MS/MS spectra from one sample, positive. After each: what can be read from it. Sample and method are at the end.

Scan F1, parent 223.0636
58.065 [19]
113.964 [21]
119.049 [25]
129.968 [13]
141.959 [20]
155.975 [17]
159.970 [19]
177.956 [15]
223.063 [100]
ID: Likely inorganic or metal-containing ion. This scan alone may not settle the call. Estimated probability 0.78. RT = 4.7 min

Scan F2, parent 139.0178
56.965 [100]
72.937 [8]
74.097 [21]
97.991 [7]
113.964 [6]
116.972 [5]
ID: Likely inorganic or metal-containing ion. Estimated probability 0.80. RT = 4.7 min

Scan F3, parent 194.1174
58.066 [21] <C3H8N+>
71.952 [32]
107.049 [3] <C7H7O+ (C4H9NO lost)>
111.968 [10]
111.984 [3]
112.978 [14]
129.979 [4]
130.989 [15]
135.044 [60] <C8H7O2+ (C3H9N lost)>
194.118 [100] <precursor>
ID: C11H16NO2+; most likely C11H16NO2 as [M]+. No structure assigned. Estimated probability 0.81. RT = 4.6 min.
Candidates for C11H16NO2 [M]+, with the chance of each: (4-carboxyphenyl)methyl-trimethylazanium, C[N+](C)(C)Cc1ccc(C(=O)O)cc1 (0.48); (3-carboxyphenyl)methyl-trimethylazanium, C[N+](C)(C)Cc1cccc(C(=O)O)c1 (0.03); something else (0.49)

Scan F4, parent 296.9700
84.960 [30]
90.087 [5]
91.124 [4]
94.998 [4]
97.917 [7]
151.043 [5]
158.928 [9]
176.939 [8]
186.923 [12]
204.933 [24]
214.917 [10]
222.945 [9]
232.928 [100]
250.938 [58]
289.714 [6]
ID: Likely inorganic or metal-containing ion. Estimated probability 0.80. RT = 4.6 min

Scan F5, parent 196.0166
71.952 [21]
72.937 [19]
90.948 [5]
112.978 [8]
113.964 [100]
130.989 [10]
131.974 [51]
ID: Likely inorganic or metal-containing ion. Estimated probability 0.80. RT = 4.5 min

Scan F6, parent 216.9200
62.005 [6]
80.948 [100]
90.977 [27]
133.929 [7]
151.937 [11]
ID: Likely inorganic or metal-containing ion. Estimated probability 0.80. RT = 4.5 min

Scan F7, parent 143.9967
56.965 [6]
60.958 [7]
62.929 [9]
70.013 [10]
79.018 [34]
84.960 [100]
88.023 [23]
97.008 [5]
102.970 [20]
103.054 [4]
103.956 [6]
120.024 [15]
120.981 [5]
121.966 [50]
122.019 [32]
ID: Likely inorganic or metal-containing ion. This scan alone may not settle the call. Estimated probability 0.78. RT = 4.4 min

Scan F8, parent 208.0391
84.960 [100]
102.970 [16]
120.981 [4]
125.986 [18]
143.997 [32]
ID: Likely calcium adduct ion: CaC7H10N3O2+. Estimated probability 0.80. RT = 4.4 min

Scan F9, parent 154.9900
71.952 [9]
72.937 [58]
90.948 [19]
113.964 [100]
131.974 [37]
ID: Likely inorganic or metal-containing ion. Estimated probability 0.80. RT = 4.4 min

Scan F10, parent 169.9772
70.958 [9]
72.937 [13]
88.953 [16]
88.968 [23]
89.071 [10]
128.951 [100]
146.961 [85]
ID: Likely inorganic or metal-containing ion. Estimated probability 0.80. RT = 4.5 min

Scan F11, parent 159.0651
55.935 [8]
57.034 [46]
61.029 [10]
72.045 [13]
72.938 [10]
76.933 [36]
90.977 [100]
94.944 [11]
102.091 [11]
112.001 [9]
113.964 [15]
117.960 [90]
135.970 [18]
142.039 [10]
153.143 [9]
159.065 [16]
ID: Ion formula probably C7H11O4+. RT = 4.4 min

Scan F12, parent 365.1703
80.910 [6]
98.908 [6]
103.006 [7]
146.982 [29] <C2H5NaO4P+>
247.071 [12] <C8H17NaO5P+>
265.082 [10] <C8H19NaO6P+>
365.170 [100] <precursor>
ID: C14H31NaO7P+; most likely C14H31O7P as [M+Na]+. No structure assigned. Estimated probability 0.80. RT = 4.7 min.
Candidates for C14H31O7P [M+Na]+, with the chance of each: bis(2-butoxyethyl) 2-hydroxyethyl phosphate, CCCCOCCOP(=O)(OCCO)OCCOCCCC (0.45); something else (0.55)

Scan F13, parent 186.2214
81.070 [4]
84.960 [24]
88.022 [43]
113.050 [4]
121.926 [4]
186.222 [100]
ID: Ion formula probably C12H28N+. RT = 4.5 min

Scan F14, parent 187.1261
71.019 [6]
83.086 [16] <C6H11+>
88.022 [100] <C3H6NS+ (C6H13N lost)>
187.126 [28] <precursor>
ID: C9H19N2S+; most likely C9H18N2S as [M+H]+. No structure assigned. Estimated probability 0.83. RT = 4.4 min.
Candidates for C9H18N2S [M+H]+, with the chance of each: 1-cyclohexyl-3-ethylthiourea, CCNC(=S)NC1CCCCC1 (0.14); 3-cyclohexyl-1,1-dimethylthiourea, CN(C)C(=S)NC1CCCCC1 (0.07); something else (0.79)

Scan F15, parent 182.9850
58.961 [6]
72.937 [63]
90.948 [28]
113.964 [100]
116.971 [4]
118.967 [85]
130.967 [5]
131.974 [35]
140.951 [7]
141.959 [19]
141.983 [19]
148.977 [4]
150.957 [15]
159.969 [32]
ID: Likely inorganic or metal-containing ion. Estimated probability 0.80. RT = 4.6 min

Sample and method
MS platform: Q Exactive
Preparation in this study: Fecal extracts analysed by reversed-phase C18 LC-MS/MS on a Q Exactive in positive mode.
Run type: standard
Data set: ONR Primary - Rat - fecal
MassIVE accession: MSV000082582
